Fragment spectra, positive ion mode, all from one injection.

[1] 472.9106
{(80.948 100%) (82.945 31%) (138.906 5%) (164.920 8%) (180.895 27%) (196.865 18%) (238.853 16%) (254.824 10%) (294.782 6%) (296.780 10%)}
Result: Likely inorganic or metal-containing ion. It comes off at 0.6 min.

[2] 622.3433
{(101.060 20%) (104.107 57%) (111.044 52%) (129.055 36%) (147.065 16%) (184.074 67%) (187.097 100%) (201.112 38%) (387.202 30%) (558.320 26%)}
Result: Low-mass fragments fit 147.065 C6H11O4+, 129.055 C6H9O3+, 111.044 C6H7O2+, 104.107 C5H14NO+, 101.060 C5H9O2+. Often a marker: 104.107 (choline); isomers are possible. No confident formula. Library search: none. It comes off at 8.9 min.

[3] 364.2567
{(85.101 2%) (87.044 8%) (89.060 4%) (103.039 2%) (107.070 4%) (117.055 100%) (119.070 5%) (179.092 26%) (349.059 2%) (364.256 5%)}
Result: Best ion formula, uncertain: C22H35O4+. What was isolated is the M+1 isotope of that ion. It comes off at 11.0 min.

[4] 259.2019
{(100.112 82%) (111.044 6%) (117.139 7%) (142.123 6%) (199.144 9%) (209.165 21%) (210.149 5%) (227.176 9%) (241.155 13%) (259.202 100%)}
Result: Tentatively 7-(6-aminohexylamino)-7-oxoheptanoic acid, NCCCCCCNC(=O)CCCCCC(=O)O or a related isomer (C13H26N2O3, [M+H]+). It comes off at 3.0 min.
Possible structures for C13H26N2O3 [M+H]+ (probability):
- 0.35 7-(6-aminohexylamino)-7-oxoheptanoic acid, NCCCCCCNC(=O)CCCCCC(=O)O
- 0.04 methyl 6-(6-aminohexylamino)-6-oxohexanoate, COC(=O)CCCCC(=O)NCCCCCCN
- 0.61 other
Fragment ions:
- 100.112 C6H14N+
- 111.044 C6H7O2+
- 117.139 C6H17N2+
- 142.123 C8H16NO+
- 199.144 C10H19N2O2+ loss of C3H8O
- 209.165 C12H21N2O+ loss of CH6O2
- 210.149 C12H20NO2+ loss of CH7NO
- 227.176 C12H23N2O2+ loss of CH4O
- 259.202 precursor

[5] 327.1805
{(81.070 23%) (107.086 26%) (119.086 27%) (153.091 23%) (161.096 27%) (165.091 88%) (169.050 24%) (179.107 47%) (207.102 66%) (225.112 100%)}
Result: Ion C17H27O6+, likely [M+H]+ of C17H26O6; structure open. It comes off at 7.7 min.
Fragment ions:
- 81.070 C6H9+
- 107.086 C8H11+
- 119.086 C9H11+
- 153.091 C9H13O2+
- 161.096 C11H13O+
- 165.091 C10H13O2+
- 169.050 C8H9O4+
- 179.107 C11H15O2+
- 207.102 C12H15O3+
- 225.112 C12H17O4+

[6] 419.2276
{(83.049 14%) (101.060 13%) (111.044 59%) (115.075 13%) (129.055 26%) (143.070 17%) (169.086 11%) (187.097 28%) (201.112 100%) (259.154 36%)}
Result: [M+H]+ of C20H34O9; probably (AA-BD)2 linear, O=C(O)CCCCC(=O)OCCCCOC(=O)CCCCC(=O)OCCCCO or a near isomer. It comes off at 8.3 min.
Fragment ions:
- 83.049 C5H7O+
- 101.060 C5H9O2+
- 111.044 C6H7O2+
- 115.075 C6H11O2+
- 129.055 C6H9O3+
- 143.070 C7H11O3+
- 169.086 C9H13O3+
- 187.097 C9H15O4+
- 201.112 C10H17O4+
- 259.154 C13H23O5+

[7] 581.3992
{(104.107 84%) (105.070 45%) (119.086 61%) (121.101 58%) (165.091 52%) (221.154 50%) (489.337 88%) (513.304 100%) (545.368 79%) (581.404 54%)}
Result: Low-mass fragments fit 165.091 C10H13O2+, 121.101 C9H13+, 119.086 C9H11+, 105.070 C8H9+, 104.107 C5H14NO+. Often a marker: 104.107 (choline); isomers are possible. No confident formula. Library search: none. It comes off at 10.1 min.

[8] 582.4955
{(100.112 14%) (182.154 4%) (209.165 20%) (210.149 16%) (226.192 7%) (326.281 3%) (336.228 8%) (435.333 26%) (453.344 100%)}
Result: Low-mass fragments fit 100.112 C6H14N+. No confident formula. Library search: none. It comes off at 4.5 min.

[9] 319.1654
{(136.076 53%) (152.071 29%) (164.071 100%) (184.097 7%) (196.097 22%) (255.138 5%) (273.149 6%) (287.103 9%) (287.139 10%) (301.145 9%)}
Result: Ion C17H23N2O4+, likely [M+H]+ of C17H22N2O4; structure open. It comes off at 5.8 min.
Fragment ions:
- 136.076 C8H10NO+
- 152.071 C8H10NO2+
- 164.071 C9H10NO2+
- 184.097 C9H14NO3+
- 196.097 C10H14NO3+
- 287.139 C16H19N2O3+ loss of CH4O

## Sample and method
Source given for the study: Ocean Environmental Samples
Mass spectrometer: Q Exactive
Study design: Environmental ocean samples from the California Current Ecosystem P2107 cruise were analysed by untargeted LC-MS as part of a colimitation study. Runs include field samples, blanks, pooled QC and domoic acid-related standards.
This injection: method: Q Exactive
Dataset: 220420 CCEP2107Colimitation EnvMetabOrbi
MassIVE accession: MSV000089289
